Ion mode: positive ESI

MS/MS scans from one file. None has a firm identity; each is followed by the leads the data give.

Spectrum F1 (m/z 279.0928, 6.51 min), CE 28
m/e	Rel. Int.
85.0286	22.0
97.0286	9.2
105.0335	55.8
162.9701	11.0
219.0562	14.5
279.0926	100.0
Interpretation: Formula candidates: C14H13F2N2O2+ 0.44; C8H15N4O7+ 0.12.

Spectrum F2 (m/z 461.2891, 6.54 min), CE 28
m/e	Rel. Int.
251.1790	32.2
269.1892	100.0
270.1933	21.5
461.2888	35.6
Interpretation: C27H41O6+; most likely C27H40O6 as [M+H]+. No structure assigned. Estimated probability 0.87.
Peak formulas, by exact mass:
- 461.2888: C27H41O6+ (precursor)
- 269.1892: C19H25O+ (C8H16O5 lost)
- 251.1790: C19H23+

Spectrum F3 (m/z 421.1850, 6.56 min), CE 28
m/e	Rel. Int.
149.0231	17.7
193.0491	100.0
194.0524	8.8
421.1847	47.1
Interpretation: Tentative composition C22H29O8+. Estimated probability 0.88.
Peak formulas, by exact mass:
- 421.1847: C22H29O8+ (precursor)
- 193.0491: C10H9O4+
- 149.0231: C8H5O3+

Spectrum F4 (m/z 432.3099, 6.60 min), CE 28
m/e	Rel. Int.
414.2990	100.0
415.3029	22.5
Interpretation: Composition C26H42NO4+; not identified further. This ion alone may not settle the call. Estimated probability 0.91.
Peak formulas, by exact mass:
- 414.2990: C26H40NO3+ (H2O lost)

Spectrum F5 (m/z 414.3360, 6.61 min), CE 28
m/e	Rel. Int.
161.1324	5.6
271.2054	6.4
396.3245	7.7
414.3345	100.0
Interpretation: Composition C27H44NO2+; not identified further. Estimated probability 1.00.
Peak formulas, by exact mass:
- 414.3345: C27H44NO2+ (precursor)
- 271.2054: C19H27O+ (C8H17NO lost)
- 161.1324: C12H17+

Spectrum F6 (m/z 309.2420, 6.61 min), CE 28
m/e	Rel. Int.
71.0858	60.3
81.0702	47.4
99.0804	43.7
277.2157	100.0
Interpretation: Composition C19H33O3+; not identified further. Estimated probability 0.95.
Peak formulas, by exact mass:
- 277.2157: C18H29O2+ (CH4O lost)
- 99.0804: C6H11O+
- 81.0702: C6H9+
- 71.0858: C5H11+

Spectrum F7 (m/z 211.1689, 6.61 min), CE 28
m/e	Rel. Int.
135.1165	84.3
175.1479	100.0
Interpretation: Composition C13H23O2+; not identified further. This ion alone may not settle the call. Estimated probability 0.98.
Peak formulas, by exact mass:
- 175.1479: C13H19+ (2 H2O lost)
- 135.1165: C10H15+ (C3H8O2 lost)

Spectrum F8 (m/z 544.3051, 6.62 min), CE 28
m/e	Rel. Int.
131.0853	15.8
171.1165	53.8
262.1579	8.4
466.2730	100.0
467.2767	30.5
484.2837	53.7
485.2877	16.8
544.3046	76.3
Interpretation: Precursor loses C2H4O2 to 484.2837. Fragments with one fitting formula: 171.1165 C13H15+, 131.0853 C10H11+.
